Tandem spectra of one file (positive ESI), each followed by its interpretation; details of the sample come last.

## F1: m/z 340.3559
m/z=71.045; height=0.02
m/z=71.086; height=0.02; label=C5H11+
m/z=88.075; height=0.18; label=C4H10NO+
m/z=184.954; height=0.01
m/z=210.925; height=0.02
m/z=289.765; height=0.03
m/z=340.359; height=1.00; label=precursor
Best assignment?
Likely formula C22H45NO ([M+H]+, ion C22H46NO+). A better scan would help confirm this. Estimated probability 0.86. RT = 5.4 min.
Candidates for C22H45NO [M+H]+, with the chance of each: N-octadecylbutanamide, CCCCCCCCCCCCCCCCCCNC(=O)CCC: 0.38; 2-methyl-N-octadecylpropanamide, CCCCCCCCCCCCCCCCCCNC(=O)C(C)C: 0.04; not listed: 0.58

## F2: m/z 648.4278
m/z=85.101; height=0.12; label=C6H13+
m/z=87.042; height=0.24
m/z=91.049; height=0.16
m/z=103.039; height=0.65; label=C4H7O3+
m/z=121.067; height=0.12
m/z=147.063; height=0.14
m/z=147.085; height=0.13
m/z=147.113; height=0.15
m/z=207.122; height=0.17; label=C9H19O5+
m/z=247.204; height=0.47; label=C17H27O+
m/z=291.232; height=0.51; label=C19H31O2+
m/z=350.209; height=0.26
m/z=631.408; height=0.31; label=C33H59O11+ loss of NH3
m/z=648.432; height=1.00; label=precursor
Best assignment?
Ion formula probably C33H62NO11+. Estimated probability 0.75. RT = 4.1 min.
Candidates for C33H58O11 [M+NH4]+, with the chance of each: CCCCCCCCCc1ccc(OCCOCCOCCOCCOCCOCCOCCOCCOCC(=O)O)cc1 (in silico): 0.12; not listed: 0.88

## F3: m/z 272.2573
m/z=182.190; height=1.00; label=C12H24N+ loss of C4H10O2
m/z=183.195; height=0.13
m/z=254.244; height=0.14
Which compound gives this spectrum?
Ion formula probably C16H34NO2+. Estimated probability 0.76. RT = 2.8 min

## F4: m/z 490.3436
m/z=147.119; height=0.05
m/z=173.035; height=0.05; label=C7H10O3P+
m/z=249.066; height=0.90; label=C13H14O3P+
m/z=250.068; height=0.04
m/z=305.129; height=0.86; label=C17H22O3P+
m/z=306.133; height=0.14
m/z=361.192; height=0.97; label=C21H30O3P+
m/z=362.195; height=0.15
m/z=417.257; height=1.00; label=C25H38O3P+ loss of C4H11N
m/z=418.259; height=0.17
m/z=473.318; height=0.92; label=C29H46O3P+ loss of NH3
m/z=474.325; height=0.17
Which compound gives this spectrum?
Ion formula probably C29H49NO3P+. Likely class: Benzene and substituted derivatives. Estimated probability 0.78. RT = 5.2 min.
Candidates for C29H45O3P [M+NH4]+, with the chance of each: bis(2,4-ditert-butylphenyl) methyl phosphite, COP(Oc1ccc(C(C)(C)C)cc1C(C)(C)C)Oc1ccc(C(C)(C)C)cc1C(C)(C)C: 0.30; CC(C)(C)c1ccc(OP(C)(=O)Oc2ccc(C(C)(C)C)cc2C(C)(C)C)c(C(C)(C)C)c1: 0.11; not listed: 0.59

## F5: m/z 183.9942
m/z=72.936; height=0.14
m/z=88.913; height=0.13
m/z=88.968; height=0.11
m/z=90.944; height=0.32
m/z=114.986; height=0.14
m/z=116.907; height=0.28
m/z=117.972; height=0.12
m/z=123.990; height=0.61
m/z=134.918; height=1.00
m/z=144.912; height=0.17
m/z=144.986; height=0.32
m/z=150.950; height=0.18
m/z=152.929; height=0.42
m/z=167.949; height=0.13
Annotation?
Reads as inorganic or metal-containing ion. Estimated probability 0.80. RT = 8.0 min

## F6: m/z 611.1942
m/z=71.049; height=0.04; label=C4H7O+
m/z=85.027; height=0.07; label=C4H5O2+
m/z=153.017; height=0.52; label=C7H5O4+
m/z=171.028; height=0.07; label=C7H7O5+
m/z=177.054; height=0.28; label=C10H9O3+
m/z=195.028; height=0.08; label=C9H7O5+
m/z=219.029; height=0.04; label=C11H7O5+
m/z=301.071; height=0.04; label=C16H13O6+
m/z=302.071; height=0.05
m/z=303.086; height=1.00; label=C16H15O6+
m/z=304.091; height=0.14
Identity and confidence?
Tentatively Hesperidin, COc1ccc(C2CC(=O)c3c(O)cc(OC4OC(COC5OC(C)C(O)C(O)C5O)C(O)C(O)C4O)cc3O2)cc1O or a related isomer (C28H34O15, [M+H]+). Likely class: Flavonoids. Estimated probability 0.52. RT = 2.3 min.
Candidates for C28H34O15 [M+H]+, with the chance of each: Hesperidin, COc1ccc(C2CC(=O)c3c(O)cc(OC4OC(COC5OC(C)C(O)C(O)C5O)C(O)C(O)C4O)cc3O2)cc1O: 0.52; Neohesperidin, COc1ccc(C2CC(=O)c3c(O)cc(OC4OC(CO)C(O)C(O)C4OC4OC(C)C(O)C(O)C4O)cc3O2)cc1O: 0.15; not listed: 0.33

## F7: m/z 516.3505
m/z=87.042; height=0.43; label=C4H7O2+
m/z=103.039; height=0.87; label=C4H7O3+
m/z=121.066; height=0.57; label=C8H9O+
m/z=131.067; height=0.29
m/z=135.079; height=0.46
m/z=147.064; height=0.34; label=C6H11O4+
m/z=165.092; height=0.39; label=C10H13O2+
m/z=179.107; height=0.46; label=C11H15O2+
m/z=241.141; height=0.46; label=C13H21O4+
m/z=247.204; height=0.46; label=C17H27O+
m/z=291.231; height=0.64; label=C19H31O2+
m/z=327.183; height=0.30; label=C17H27O6+
m/z=373.185; height=1.00; label=C18H29O8+
m/z=516.351; height=0.50; label=precursor
What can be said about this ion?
Tentatively CCCCCCCCCc1ccc(OCCOCCOCCOCCOCCOCC(=O)O)cc1 or a related isomer (C27H46O8, [M+NH4]+). A better scan would help confirm this. Estimated probability 0.51. RT = 4.1 min.
Candidates for C27H46O8 [M+NH4]+, with the chance of each: CCCCCCCCCc1ccc(OCCOCCOCCOCCOCCOCC(=O)O)cc1: 0.34; CCC(C)CCC(CC)c1ccc(OCCOCCOCCOCCOCCOCC(=O)O)cc1: 0.07; not listed: 0.59

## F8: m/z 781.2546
m/z=85.028; height=0.43; label=C4H5O2+
m/z=91.038; height=0.31; label=C3H7O3+
m/z=97.028; height=0.29; label=C5H5O2+
m/z=115.039; height=0.21; label=C5H7O3+
m/z=127.039; height=0.42; label=C6H7O3+
m/z=133.048; height=0.38; label=C5H9O4+
m/z=145.049; height=1.00; label=C6H9O4+
m/z=163.059; height=0.95; label=C6H11O5+
m/z=259.080; height=0.09; label=C11H15O7+
m/z=277.090; height=0.10; label=C11H17O8+
m/z=295.101; height=0.42; label=C11H19O9+
m/z=296.105; height=0.10
m/z=325.116; height=0.45; label=C12H21O10+
m/z=326.114; height=0.07
Best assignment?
Ion formula probably C29H49O24+. Likely class: Organooxygen compounds. Estimated probability 0.89. RT = 3.4 min

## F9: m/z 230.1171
m/z=79.047; height=0.13
m/z=91.054; height=0.40; label=C7H7+
m/z=110.064; height=0.14
m/z=115.053; height=0.59; label=C9H7+
m/z=116.061; height=0.19
m/z=117.068; height=0.71; label=C9H9+
m/z=129.068; height=0.25; label=C10H9+
m/z=143.072; height=0.13
m/z=172.075; height=0.16; label=C11H10NO+ loss of C3H6O
m/z=186.094; height=0.29
m/z=202.128; height=0.27
m/z=214.087; height=0.19; label=C13H12NO2+ loss of CH4
m/z=215.095; height=0.42
m/z=230.119; height=1.00; label=precursor
Which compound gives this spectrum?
Ion formula probably C14H16NO2+. Estimated probability 0.54. RT = 2.8 min

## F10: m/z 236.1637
m/z=107.073; height=1.00
m/z=115.052; height=0.09
m/z=120.082; height=0.38; label=C8H10N+
m/z=131.046; height=0.06
m/z=131.083; height=0.04
m/z=132.080; height=0.10; label=C9H10N+
m/z=158.076; height=0.05
m/z=174.064; height=0.07
m/z=176.147; height=0.06
m/z=190.160; height=0.15; label=C13H20N+ loss of CH2O2
m/z=191.162; height=0.08
m/z=201.090; height=0.07
m/z=218.152; height=0.56; label=C14H20NO+ loss of H2O
m/z=236.163; height=0.52; label=precursor
What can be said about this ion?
Ion formula probably C14H22NO2+. Estimated probability 0.87. RT = 2.0 min

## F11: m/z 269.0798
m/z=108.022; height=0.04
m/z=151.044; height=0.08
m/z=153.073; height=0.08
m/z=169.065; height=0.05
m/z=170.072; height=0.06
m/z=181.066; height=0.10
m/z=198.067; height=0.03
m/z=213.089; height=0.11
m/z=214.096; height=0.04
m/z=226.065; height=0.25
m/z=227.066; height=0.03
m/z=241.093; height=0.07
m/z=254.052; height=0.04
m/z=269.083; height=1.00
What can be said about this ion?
Likely formula C16H12O4 ([M+H]+, ion C16H13O4+). RT = 2.9 min

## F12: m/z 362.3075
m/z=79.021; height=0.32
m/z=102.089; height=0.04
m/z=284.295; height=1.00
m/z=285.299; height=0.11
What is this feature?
Ion formula probably C23H40NO2+. A better scan would help confirm this. RT = 4.9 min

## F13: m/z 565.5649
m/z=263.085; height=0.05
m/z=281.299; height=0.17
m/z=282.279; height=1.00; label=C18H36NO+
m/z=283.284; height=0.07
m/z=299.305; height=0.16; label=C18H39N2O+
m/z=309.330; height=0.12; label=C20H41N2+
m/z=310.311; height=0.82; label=C20H40NO+
m/z=311.317; height=0.12
m/z=327.340; height=0.16; label=C20H43N2O+
m/z=328.341; height=0.05
m/z=565.568; height=0.29; label=precursor
What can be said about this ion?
Likely N-[2-(hexadecanoylamino)ethyl]octadecanamide, CCCCCCCCCCCCCCCCCC(=O)NCCNC(=O)CCCCCCCCCCCCCCC or a close isomer (C36H72N2O2, [M+H]+). Estimated probability 0.73. RT = 5.4 min.
Candidates for C36H72N2O2 [M+H]+, with the chance of each: N-[2-(hexadecanoylamino)ethyl]octadecanamide, CCCCCCCCCCCCCCCCCC(=O)NCCNC(=O)CCCCCCCCCCCCCCC: 0.73; not listed: 0.27

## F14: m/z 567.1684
m/z=147.044; height=0.11; label=C9H7O2+
m/z=165.016; height=0.18
m/z=177.018; height=0.15; label=C9H5O4+
m/z=191.035; height=0.11; label=C10H7O4+
m/z=195.027; height=1.00; label=C9H7O5+
m/z=219.028; height=0.36; label=C11H7O5+
m/z=231.028; height=0.18; label=C12H7O5+
m/z=285.076; height=0.23; label=C16H13O5+
m/z=297.076; height=0.20; label=C17H13O5+
m/z=315.088; height=0.35; label=C17H15O6+
m/z=339.084; height=0.33; label=C19H15O6+
m/z=381.096; height=0.12
m/z=399.106; height=0.16; label=C21H19O8+
m/z=417.118; height=0.14; label=C21H21O9+
Which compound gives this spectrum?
Tentatively O=C1CC(c2ccc(O)cc2)Oc2cc(O)c(C3OC(CO)C(O)C(O)C3OC3OCC(O)C(O)C3O)c(O)c21 or a related isomer (C26H30O14, [M+H]+). Likely class: Flavonoids. Estimated probability 0.52. RT = 2.1 min

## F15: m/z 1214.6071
m/z=85.028; height=0.39; label=C4H5O2+
m/z=91.038; height=0.15; label=C3H7O3+
m/z=97.025; height=0.14
m/z=115.040; height=0.15; label=C5H7O3+
m/z=127.039; height=0.39; label=C6H7O3+
m/z=133.049; height=0.30; label=C5H9O4+
m/z=145.048; height=0.90; label=C6H9O4+
m/z=163.059; height=1.00; label=C6H11O5+
m/z=255.209; height=0.24; label=C19H27+
m/z=273.222; height=0.40; label=C19H29O+
m/z=295.109; height=0.22; label=C22H15O+
m/z=325.111; height=0.32; label=C12H21O10+
m/z=417.341; height=0.64
m/z=579.399; height=0.23
Identity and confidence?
Ion formula probably C56H96NO27+. Estimated probability 0.76. RT = 3.5 min

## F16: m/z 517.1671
m/z=299.055; height=0.96; label=C16H11O6+
m/z=300.060; height=0.14
m/z=355.118; height=1.00; label=C20H19O6+
m/z=356.121; height=0.18
Annotation?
Ion formula probably C26H29O11+. Estimated probability 0.72. RT = 2.6 min.
Candidates for C26H28O11 [M+H]+, with the chance of each: Luteone 7-glucoside, CC(C)=CCc1c(OC2OC(CO)C(O)C(O)C2O)cc2occ(-c3ccc(O)cc3O)c(=O)c2c1O: 0.30; CC(C)=CCc1c(OC2OC(CO)C(O)C(O)C2O)cc2oc(=O)c(-c3ccc(O)cc3)c(O)c2c1O: 0.11; CC(C)=CCc1c(OC2OC(CO)C(O)C(O)C2O)cc2oc(-c3ccc(O)cc3O)cc(=O)c2c1O: 0.08; CC(C)=CCc1c(O)ccc(-c2cc(=O)c3c(O)cc(OC4OC(CO)C(O)C(O)C4O)cc3o2)c1O: 0.05; not listed: 0.46

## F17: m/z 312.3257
m/z=83.086; height=0.04; label=C6H11+
m/z=88.075; height=0.22; label=C4H10NO+
m/z=250.221; height=0.06
m/z=312.326; height=1.00; label=precursor
Which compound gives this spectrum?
Ion formula probably C20H42NO+. Estimated probability 0.90. RT = 5.1 min

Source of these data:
Instrument: Maxis II HD Bruker q-TOF
Preparation in this study: Pooled pure compounds per plate column, analysed by LC-ESI-MS/MS on a Maxis II HD Bruker q-TOF in positive mode with one LC method.
Material: (3R,4R)-4,5,8-trihydroxy-3-methyl-3,4-dihydroisochromen-1-one
Run type: standard
Study: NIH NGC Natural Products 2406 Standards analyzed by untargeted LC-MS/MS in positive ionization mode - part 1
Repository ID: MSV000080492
